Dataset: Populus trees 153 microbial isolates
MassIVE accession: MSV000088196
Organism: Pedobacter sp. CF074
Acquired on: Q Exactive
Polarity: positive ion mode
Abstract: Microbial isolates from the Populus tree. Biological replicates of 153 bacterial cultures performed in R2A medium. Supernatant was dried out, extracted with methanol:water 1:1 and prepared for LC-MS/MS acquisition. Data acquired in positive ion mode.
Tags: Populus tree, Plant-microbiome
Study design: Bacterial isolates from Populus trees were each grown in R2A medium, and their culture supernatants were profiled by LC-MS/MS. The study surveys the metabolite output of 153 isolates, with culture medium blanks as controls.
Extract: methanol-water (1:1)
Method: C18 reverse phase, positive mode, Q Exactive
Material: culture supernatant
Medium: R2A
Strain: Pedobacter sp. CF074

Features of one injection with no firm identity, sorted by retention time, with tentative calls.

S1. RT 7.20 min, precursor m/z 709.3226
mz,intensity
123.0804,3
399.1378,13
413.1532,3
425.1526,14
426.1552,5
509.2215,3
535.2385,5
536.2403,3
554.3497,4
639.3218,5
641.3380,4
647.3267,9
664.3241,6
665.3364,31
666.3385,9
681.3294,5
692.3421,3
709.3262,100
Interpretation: Precursor loses CO to 681.3294. Small ions: 123.0804 C8H11O+.

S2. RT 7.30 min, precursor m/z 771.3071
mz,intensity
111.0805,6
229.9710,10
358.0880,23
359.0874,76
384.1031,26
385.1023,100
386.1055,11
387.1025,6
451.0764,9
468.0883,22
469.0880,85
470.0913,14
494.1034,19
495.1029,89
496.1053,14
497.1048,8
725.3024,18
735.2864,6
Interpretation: Precursor loses CH2O2 to 725.3024. Small ions: 111.0805 C7H11O+.

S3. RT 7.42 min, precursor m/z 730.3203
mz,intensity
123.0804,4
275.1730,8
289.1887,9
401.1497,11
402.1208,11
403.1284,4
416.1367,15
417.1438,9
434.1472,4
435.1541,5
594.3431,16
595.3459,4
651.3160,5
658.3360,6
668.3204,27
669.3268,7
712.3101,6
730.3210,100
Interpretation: Precursor loses H2O to 712.3101. Small ions: 123.0804 C8H11O+.

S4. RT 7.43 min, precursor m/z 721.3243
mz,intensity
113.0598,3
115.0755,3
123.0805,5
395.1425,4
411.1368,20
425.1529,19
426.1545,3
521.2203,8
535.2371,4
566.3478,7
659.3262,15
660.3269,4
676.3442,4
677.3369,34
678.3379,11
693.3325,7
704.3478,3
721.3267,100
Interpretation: Small ions: 123.0805 C8H11O+, 115.0755 C6H11O2+, 113.0598 C6H9O2+.

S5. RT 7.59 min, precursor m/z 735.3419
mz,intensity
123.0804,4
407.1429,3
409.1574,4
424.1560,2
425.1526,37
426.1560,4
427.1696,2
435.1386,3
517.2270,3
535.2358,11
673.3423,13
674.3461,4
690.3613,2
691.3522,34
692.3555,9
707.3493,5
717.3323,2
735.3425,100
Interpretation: Precursor loses CO to 707.3493, CO2 to 691.3522. Small ions: 123.0804 C8H11O+.

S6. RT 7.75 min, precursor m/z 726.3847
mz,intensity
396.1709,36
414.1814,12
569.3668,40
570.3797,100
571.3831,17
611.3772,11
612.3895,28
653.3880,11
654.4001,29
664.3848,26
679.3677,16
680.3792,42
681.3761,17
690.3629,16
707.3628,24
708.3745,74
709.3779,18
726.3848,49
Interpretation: Precursor loses H2O to 708.3745, 2 H2O to 690.3629, CH2O2 to 680.3792.

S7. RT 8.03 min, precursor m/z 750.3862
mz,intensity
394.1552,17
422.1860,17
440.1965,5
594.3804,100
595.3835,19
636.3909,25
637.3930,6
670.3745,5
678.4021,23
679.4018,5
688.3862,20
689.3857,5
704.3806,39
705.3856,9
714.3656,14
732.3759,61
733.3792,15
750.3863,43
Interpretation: Precursor loses H2O to 732.3759, 2 H2O to 714.3656, CH2O2 to 704.3806.

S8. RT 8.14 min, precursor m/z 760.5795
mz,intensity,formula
131.0701,7,C6H11O3+
133.0860,100,C6H13O3+
177.1122,21,C8H17O4+
184.0735,12,C9H12O4+•
Interpretation: Tentatively CCCCCCCCCCCCCCOCCOCCOCCOCCOCCOCCOCCOCCOCCOCCOCCOCCO or a related isomer (C38H78O13, [M+NH4]+). Likely class: Organooxygen compounds.
Structure candidates for C38H78O13 [M+NH4]+, most likely first: CCCCCCCCCCCCCCOCCOCCOCCOCCOCCOCCOCCOCCOCCOCCOCCOCCO (57%); other (43%)
